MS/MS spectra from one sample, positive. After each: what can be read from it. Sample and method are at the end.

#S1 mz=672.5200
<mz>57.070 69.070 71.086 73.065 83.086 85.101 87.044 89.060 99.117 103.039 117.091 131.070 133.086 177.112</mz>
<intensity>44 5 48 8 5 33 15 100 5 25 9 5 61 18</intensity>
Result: Likely formula C34H70O11 ([M+NH4]+, ion C34H74NO11+). This scan alone may not settle the call. It comes off at 284 s.
Assigned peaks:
- 57.070 C4H9+
- 69.070 C5H9+
- 71.086 C5H11+
- 73.065 C4H9O+
- 83.086 C6H11+
- 85.101 C6H13+
- 87.044 C4H7O2+
- 89.060 C4H9O2+
- 99.117 C7H15+
- 103.039 C4H7O3+
- 117.091 C6H13O2+
- 131.070 C6H11O3+
- 133.086 C6H13O3+
- 177.112 C8H17O4+
Ranked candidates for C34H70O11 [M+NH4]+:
- CCCCOC(C)COC(C)COC(C)COC(C)COC(C)COC(C)COC(C)COC(C)COC(C)COC(C)CO (0.15)
- CCCCOCC(C)OCC(C)OCC(C)OCC(C)OCC(C)OCC(C)OCC(C)OCC(C)OCC(C)OCC(C)O (in silico) (0.13)
- other (0.72)

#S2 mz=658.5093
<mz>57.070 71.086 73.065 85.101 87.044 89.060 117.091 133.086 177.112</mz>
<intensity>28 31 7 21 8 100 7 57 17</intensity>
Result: Tentatively C13-Alcohol-10-ethoxylate, CCCCCCCCCCCCCOCCOCCOCCOCCOCCOCCOCCOCCOCCOCCO or a related isomer (C33H68O11, [M+NH4]+). It comes off at 284 s.
Assigned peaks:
- 57.070 C4H9+
- 71.086 C5H11+
- 73.065 C4H9O+
- 85.101 C6H13+
- 87.044 C4H7O2+
- 89.060 C4H9O2+
- 117.091 C6H13O2+
- 133.086 C6H13O3+
- 177.112 C8H17O4+
Ranked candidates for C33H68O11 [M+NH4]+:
- C13-Alcohol-10-ethoxylate, CCCCCCCCCCCCCOCCOCCOCCOCCOCCOCCOCCOCCOCCOCCO (0.38)
- CC(C)CCCCCCCCCCOCCOCCOCCOCCOCCOCCOCCOCCOCCOCCO (0.04)
- other (0.58)

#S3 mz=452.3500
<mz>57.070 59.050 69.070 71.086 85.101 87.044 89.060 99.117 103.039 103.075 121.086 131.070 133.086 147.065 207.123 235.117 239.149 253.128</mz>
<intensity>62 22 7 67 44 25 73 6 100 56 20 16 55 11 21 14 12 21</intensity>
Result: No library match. Ranked ion formulas (unconfirmed): C23H51NO5P+ (score 0.10, explains 86%). Small ions: 121.086 C5H13O3+, 103.039 C4H7O3+, 99.117 C7H15+, 89.060 C4H9O2+, 87.044 C4H7O2+, 85.101 C6H13+, 71.086 C5H11+, 69.070 C5H9+, 59.050 C3H7O+, 57.070 C4H9+. It comes off at 284 s.

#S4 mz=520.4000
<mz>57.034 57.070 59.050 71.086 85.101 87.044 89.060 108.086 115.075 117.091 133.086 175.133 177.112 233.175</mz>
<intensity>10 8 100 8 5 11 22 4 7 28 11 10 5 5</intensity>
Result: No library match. No formula scored well. Small ions: 89.060 C4H9O2+, 87.044 C4H7O2+, 71.086 C5H11+, 59.050 C3H7O+, 57.070 C4H9+, 57.034 C3H5O+. It comes off at 285 s.

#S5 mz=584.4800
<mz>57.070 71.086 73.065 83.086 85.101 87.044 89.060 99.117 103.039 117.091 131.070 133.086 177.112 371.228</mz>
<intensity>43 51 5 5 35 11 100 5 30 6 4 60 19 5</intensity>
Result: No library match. No formula scored well. Small ions: 103.039 C4H7O3+, 89.060 C4H9O2+, 87.044 C4H7O2+, 85.101 C6H13+, 71.086 C5H11+, 57.070 C4H9+. It comes off at 285 s.

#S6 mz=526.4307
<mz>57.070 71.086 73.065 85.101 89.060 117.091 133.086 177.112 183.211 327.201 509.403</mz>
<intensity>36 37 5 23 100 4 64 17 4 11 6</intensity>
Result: Tentatively CCCCCCCCCCCCCOCCOCCOCCOCCOCCOCCOCCO or a related isomer (C27H56O8, [M+NH4]+). Class: Organooxygen compounds. It comes off at 285 s.
Assigned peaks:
- 57.070 C4H9+
- 71.086 C5H11+
- 73.065 C4H9O+
- 85.101 C6H13+
- 117.091 C6H13O2+
- 183.211 C13H27+
- 327.201 C14H31O8+
- 509.403 C27H57O8+ (loss of NH3)
Ranked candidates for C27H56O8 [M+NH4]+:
- CCCCCCCCCCCCCOCCOCCOCCOCCOCCOCCOCCO (0.69)
- CC(C)CCCCCCCCCCOCCOCCOCCOCCOCCOCCOCCO (0.04)
- other (0.27)

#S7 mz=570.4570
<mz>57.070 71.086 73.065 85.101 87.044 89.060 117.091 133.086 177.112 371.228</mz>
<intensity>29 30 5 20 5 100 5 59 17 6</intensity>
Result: Tentatively CCCCCCCCCCCCCOCCOCCOCCOCCOCCOCCOCCOCCO or a related isomer (C29H60O9, [M+NH4]+). It comes off at 285 s.
Assigned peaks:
- 57.070 C4H9+
- 71.086 C5H11+
- 73.065 C4H9O+
- 85.101 C6H13+
- 87.044 C4H7O2+
- 89.060 C4H9O2+
- 117.091 C6H13O2+
- 133.086 C6H13O3+
- 177.112 C8H17O4+
- 371.228 C16H35O9+
Ranked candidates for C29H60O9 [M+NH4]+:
- CCCCCCCCCCCCCOCCOCCOCCOCCOCCOCCOCCOCCO (0.41)
- CC(C)CCCCCCCCCCOCCOCCOCCOCCOCCOCCOCCOCCO (0.10)
- other (0.49)

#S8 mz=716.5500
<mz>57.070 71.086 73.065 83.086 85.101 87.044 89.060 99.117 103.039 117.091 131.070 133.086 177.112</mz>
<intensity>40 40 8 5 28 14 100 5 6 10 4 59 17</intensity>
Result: Tentatively CCCCCCCCCCCCCCOCCOCCOCCOCCOCCOCCOCCOCCOCCOCCOCCO or a related isomer (C36H74O12, [M+NH4]+). It comes off at 286 s.
Assigned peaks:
- 57.070 C4H9+
- 71.086 C5H11+
- 73.065 C4H9O+
- 83.086 C6H11+
- 85.101 C6H13+
- 87.044 C4H7O2+
- 89.060 C4H9O2+
- 99.117 C7H15+
- 103.039 C4H7O3+
- 117.091 C6H13O2+
- 131.070 C6H11O3+
- 133.086 C6H13O3+
- 177.112 C8H17O4+
Ranked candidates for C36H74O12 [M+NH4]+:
- CCCCCCCCCCCCCCOCCOCCOCCOCCOCCOCCOCCOCCOCCOCCOCCO (0.56)
- other (0.44)

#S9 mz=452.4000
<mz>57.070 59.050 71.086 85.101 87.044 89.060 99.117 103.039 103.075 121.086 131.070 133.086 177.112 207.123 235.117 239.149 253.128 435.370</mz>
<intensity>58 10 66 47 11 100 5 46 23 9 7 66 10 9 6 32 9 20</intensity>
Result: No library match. No formula scored well. Small ions: 121.086 C5H13O3+, 103.039 C4H7O3+, 99.117 C7H15+, 89.060 C4H9O2+, 87.044 C4H7O2+, 85.101 C6H13+, 71.086 C5H11+, 59.050 C3H7O+, 57.070 C4H9+. It comes off at 288 s.

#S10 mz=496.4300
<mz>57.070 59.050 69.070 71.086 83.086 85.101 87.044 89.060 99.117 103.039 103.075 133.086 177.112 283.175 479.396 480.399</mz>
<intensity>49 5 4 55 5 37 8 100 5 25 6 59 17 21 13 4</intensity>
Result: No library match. No formula scored well. Small ions: 103.039 C4H7O3+, 89.060 C4H9O2+, 87.044 C4H7O2+, 85.101 C6H13+, 71.086 C5H11+, 57.070 C4H9+. It comes off at 288 s.

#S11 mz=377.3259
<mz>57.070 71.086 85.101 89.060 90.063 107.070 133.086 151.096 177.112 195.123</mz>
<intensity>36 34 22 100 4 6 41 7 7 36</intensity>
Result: Tentatively 2-[2-[2-(2-tridecoxyethoxy)ethoxy]ethoxy]ethanol, CCCCCCCCCCCCCOCCOCCOCCOCCO or a related isomer (C21H44O5, [M+H]+). It comes off at 289 s.
Assigned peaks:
- 57.070 C4H9+
- 71.086 C5H11+
- 85.101 C6H13+
- 107.070 C4H11O3+
- 151.096 C6H15O4+
- 195.123 C8H19O5+
Ranked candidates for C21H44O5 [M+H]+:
- 2-[2-[2-(2-tridecoxyethoxy)ethoxy]ethoxy]ethanol, CCCCCCCCCCCCCOCCOCCOCCOCCO (0.58)
- other (0.42)

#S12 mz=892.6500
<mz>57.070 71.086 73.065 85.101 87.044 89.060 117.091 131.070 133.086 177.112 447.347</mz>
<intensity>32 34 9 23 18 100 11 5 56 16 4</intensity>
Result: Likely formula C44H90O16 ([M+NH4]+, ion C44H94NO16+). This scan alone may not settle the call. It comes off at 290 s.
Assigned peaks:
- 57.070 C4H9+
- 71.086 C5H11+
- 73.065 C4H9O+
- 85.101 C6H13+
- 87.044 C4H7O2+
- 89.060 C4H9O2+
- 117.091 C6H13O2+
- 131.070 C6H11O3+
- 133.086 C6H13O3+
- 177.112 C8H17O4+
- 447.347 C28H47O4+
Ranked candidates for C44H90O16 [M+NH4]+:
- CCCCCCCCCCCCCCOCCOCCOCCOCCOCCOCCOCCOCCOCCOCCOCCOCCOCCOCCOCCO (0.39)
- other (0.61)

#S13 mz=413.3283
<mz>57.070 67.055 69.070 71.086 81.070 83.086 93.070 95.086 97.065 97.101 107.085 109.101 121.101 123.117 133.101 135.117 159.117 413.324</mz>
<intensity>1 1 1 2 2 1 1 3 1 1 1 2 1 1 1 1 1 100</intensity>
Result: Composition C24H45O5+; not identified further. This scan alone may not settle the call. It comes off at 290 s.
Assigned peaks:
- 57.070 C4H9+
- 67.055 C5H7+
- 69.070 C5H9+
- 71.086 C5H11+
- 81.070 C6H9+
- 83.086 C6H11+
- 93.070 C7H9+
- 95.086 C7H11+
- 97.065 C6H9O+
- 97.101 C7H13+
- 107.085 C8H11+
- 109.101 C8H13+
- 121.101 C9H13+
- 123.117 C9H15+
- 133.101 C10H13+
- 135.117 C10H15+
- 159.117 C12H15+
- 413.324 C24H45O5+ (precursor)

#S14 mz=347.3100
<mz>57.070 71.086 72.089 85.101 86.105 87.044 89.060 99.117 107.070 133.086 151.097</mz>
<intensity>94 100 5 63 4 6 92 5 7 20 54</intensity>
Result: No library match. No formula scored well. Small ions: 107.070 C4H11O3+, 89.060 C4H9O2+, 87.044 C4H7O2+, 85.101 C6H13+, 71.086 C5H11+, 57.070 C4H9+. It comes off at 291 s.

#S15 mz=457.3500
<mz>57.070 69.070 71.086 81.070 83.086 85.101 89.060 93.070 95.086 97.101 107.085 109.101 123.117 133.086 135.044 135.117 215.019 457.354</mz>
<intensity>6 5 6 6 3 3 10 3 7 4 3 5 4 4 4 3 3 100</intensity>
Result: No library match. Ranked ion formulas (unconfirmed): C26H49O6+ (score 0.23, explains 96%). Small ions: 135.117 C10H15+, 123.117 C9H15+, 109.101 C8H13+, 107.085 C8H11+, 97.101 C7H13+, 95.086 C7H11+, 93.070 C7H9+, 89.060 C4H9O2+, 85.101 C6H13+, 83.086 C6H11+, 81.070 C6H9+, 71.086 C5H11+, 69.070 C5H9+, 57.070 C4H9+. It comes off at 292 s.

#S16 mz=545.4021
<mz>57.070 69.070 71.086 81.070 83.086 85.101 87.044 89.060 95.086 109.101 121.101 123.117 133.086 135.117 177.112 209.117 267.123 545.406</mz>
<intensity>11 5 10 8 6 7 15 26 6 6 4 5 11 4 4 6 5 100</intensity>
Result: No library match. Ranked ion formulas (unconfirmed): C30H57O8+ (score 0.30, explains 100%). Small ions: 135.117 C10H15+, 123.117 C9H15+, 121.101 C9H13+, 109.101 C8H13+, 95.086 C7H11+, 89.060 C4H9O2+, 87.044 C4H7O2+, 85.101 C6H13+, 83.086 C6H11+, 81.070 C6H9+, 71.086 C5H11+, 69.070 C5H9+, 57.070 C4H9+. It comes off at 292 s.

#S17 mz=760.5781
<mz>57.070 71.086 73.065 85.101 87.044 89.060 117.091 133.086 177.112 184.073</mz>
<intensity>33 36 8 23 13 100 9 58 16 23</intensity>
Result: Tentatively CCCCCCCCCCCCCCOCCOCCOCCOCCOCCOCCOCCOCCOCCOCCOCCOCCO or a related isomer (C38H78O13, [M+NH4]+). It comes off at 293 s.
Assigned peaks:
- 57.070 C4H9+
- 71.086 C5H11+
- 73.065 C4H9O+
- 85.101 C6H13+
- 87.044 C4H7O2+
- 89.060 C4H9O2+
- 117.091 C6H13O2+
- 133.086 C6H13O3+
- 177.112 C8H17O4+
- 184.073 C9H12O4+•
Ranked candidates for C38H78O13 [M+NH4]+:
- CCCCCCCCCCCCCCOCCOCCOCCOCCOCCOCCOCCOCCOCCOCCOCCOCCO (0.53)
- other (0.47)

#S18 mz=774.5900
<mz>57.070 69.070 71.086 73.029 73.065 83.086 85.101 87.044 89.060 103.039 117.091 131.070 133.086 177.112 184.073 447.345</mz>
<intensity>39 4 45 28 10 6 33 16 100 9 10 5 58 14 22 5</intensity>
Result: Likely formula C39H80O13 ([M+NH4]+, ion C39H84NO13+). It comes off at 293 s.
Assigned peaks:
- 57.070 C4H9+
- 69.070 C5H9+
- 71.086 C5H11+
- 73.029 C3H5O2+
- 73.065 C4H9O+
- 83.086 C6H11+
- 85.101 C6H13+
- 87.044 C4H7O2+
- 89.060 C4H9O2+
- 103.039 C4H7O3+
- 117.091 C6H13O2+
- 131.070 C6H11O3+
- 133.086 C6H13O3+
- 177.112 C8H17O4+
- 184.073 C9H12O4+•
Ranked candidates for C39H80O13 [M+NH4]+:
- CCCCCCCCCCCCCCCOCCOCCOCCOCCOCCOCCOCCOCCOCCOCCOCCOCCO (0.08)
- CCCCCCCCCCCCCOCC(C)OCC(C)OCCOCCOCCOCCOCCOCCOCCOCCOCCOCCO (in silico) (0.03)
- CCCCCCCCCCCCOCC(C)OCC(C)OCC(C)OCCOCCOCCOCCOCCOCCOCCOCCOCCO (in silico) (0.03)
- other (0.86)

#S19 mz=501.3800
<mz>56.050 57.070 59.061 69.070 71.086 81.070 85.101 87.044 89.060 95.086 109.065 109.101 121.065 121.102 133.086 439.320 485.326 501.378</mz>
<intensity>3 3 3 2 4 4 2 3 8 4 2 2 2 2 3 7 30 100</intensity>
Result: Tentative composition C28H53O7+. This scan alone may not settle the call. It comes off at 293 s.

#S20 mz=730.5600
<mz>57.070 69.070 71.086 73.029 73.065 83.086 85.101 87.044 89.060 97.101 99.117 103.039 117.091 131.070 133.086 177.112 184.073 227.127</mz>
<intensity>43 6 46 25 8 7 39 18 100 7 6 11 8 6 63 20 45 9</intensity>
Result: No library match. No formula scored well. Small ions: 103.039 C4H7O3+, 99.117 C7H15+, 97.101 C7H13+, 89.060 C4H9O2+, 87.044 C4H7O2+, 85.101 C6H13+, 83.086 C6H11+, 73.029 C3H5O2+, 71.086 C5H11+, 69.070 C5H9+, 57.070 C4H9+. It comes off at 293 s.

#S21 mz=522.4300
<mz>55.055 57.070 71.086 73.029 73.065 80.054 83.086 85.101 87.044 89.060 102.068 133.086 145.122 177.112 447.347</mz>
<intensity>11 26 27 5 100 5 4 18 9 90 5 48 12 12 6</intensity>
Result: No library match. No formula scored well. Small ions: 89.060 C4H9O2+, 87.044 C4H7O2+, 85.101 C6H13+, 73.029 C3H5O2+, 71.086 C5H11+, 57.070 C4H9+, 55.055 C4H7+. It comes off at 294 s.

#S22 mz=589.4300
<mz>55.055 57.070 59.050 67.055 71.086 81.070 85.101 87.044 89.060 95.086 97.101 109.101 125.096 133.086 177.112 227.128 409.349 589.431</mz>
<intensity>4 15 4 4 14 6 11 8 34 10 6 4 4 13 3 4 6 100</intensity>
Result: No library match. Ranked ion formulas (unconfirmed): C32H61O9+ (score 0.48, explains 100%). Small ions: 109.101 C8H13+, 97.101 C7H13+, 95.086 C7H11+, 89.060 C4H9O2+, 87.044 C4H7O2+, 85.101 C6H13+, 81.070 C6H9+, 71.086 C5H11+, 67.055 C5H7+, 59.050 C3H7O+, 57.070 C4H9+, 55.055 C4H7+. It comes off at 294 s.

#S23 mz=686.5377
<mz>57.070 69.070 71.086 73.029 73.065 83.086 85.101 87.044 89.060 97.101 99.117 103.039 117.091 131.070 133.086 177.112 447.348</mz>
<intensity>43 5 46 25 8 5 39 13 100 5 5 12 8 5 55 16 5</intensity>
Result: Tentatively CCCCCCCCCCCCCCCOCCOCCOCCOCCOCCOCCOCCOCCOCCOCCO or a related isomer (C35H72O11, [M+NH4]+). Class: Organooxygen compounds. It comes off at 294 s.
Assigned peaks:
- 57.070 C4H9+
- 69.070 C5H9+
- 71.086 C5H11+
- 73.029 C3H5O2+
- 73.065 C4H9O+
- 83.086 C6H11+
- 85.101 C6H13+
- 87.044 C4H7O2+
- 89.060 C4H9O2+
- 97.101 C7H13+
- 99.117 C7H15+
- 103.039 C4H7O3+
- 117.091 C6H13O2+
- 131.070 C6H11O3+
- 133.086 C6H13O3+
- 177.112 C8H17O4+
Ranked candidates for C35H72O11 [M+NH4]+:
- CCCCCCCCCCCCCCCOCCOCCOCCOCCOCCOCCOCCOCCOCCOCCO (0.40)
- other (0.60)

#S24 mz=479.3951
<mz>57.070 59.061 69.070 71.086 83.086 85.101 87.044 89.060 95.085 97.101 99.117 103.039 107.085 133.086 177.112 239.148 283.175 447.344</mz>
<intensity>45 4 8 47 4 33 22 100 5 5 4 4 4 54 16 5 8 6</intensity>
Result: Tentatively 3,6,9,12,15,18-Hexaoxadotriacontan-1-ol, CCCCCCCCCCCCCCOCCOCCOCCOCCOCCOCCO or a related isomer (C26H54O7, [M+H]+). It comes off at 294 s.
Assigned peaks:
- 57.070 C4H9+
- 69.070 C5H9+
- 71.086 C5H11+
- 83.086 C6H11+
- 85.101 C6H13+
- 87.044 C4H7O2+
- 95.085 C7H11+
- 97.101 C7H13+
- 99.117 C7H15+
- 103.039 C4H7O3+
- 107.085 C8H11+
- 239.148 C10H23O6+
- 283.175 C12H27O7+
Ranked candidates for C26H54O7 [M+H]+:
- 3,6,9,12,15,18-Hexaoxadotriacontan-1-ol, CCCCCCCCCCCCCCOCCOCCOCCOCCOCCOCCO (0.65)
- other (0.35)

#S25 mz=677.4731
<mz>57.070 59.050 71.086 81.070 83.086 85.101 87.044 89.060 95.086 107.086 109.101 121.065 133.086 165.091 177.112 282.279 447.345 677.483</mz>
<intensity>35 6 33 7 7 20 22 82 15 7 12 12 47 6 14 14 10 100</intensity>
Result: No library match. Ranked ion formulas (unconfirmed): C38H65N2O8+ (score 0.09, explains 100%). Small ions: 109.101 C8H13+, 107.086 C8H11+, 95.086 C7H11+, 89.060 C4H9O2+, 87.044 C4H7O2+, 85.101 C6H13+, 83.086 C6H11+, 81.070 C6H9+, 71.086 C5H11+, 59.050 C3H7O+, 57.070 C4H9+. It comes off at 295 s.

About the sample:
Species: Homo sapiens
Instrument: Q Exactive
Time: day 2
Extract: ethanol-water (9:1)
Material: oral cavity swab
Method: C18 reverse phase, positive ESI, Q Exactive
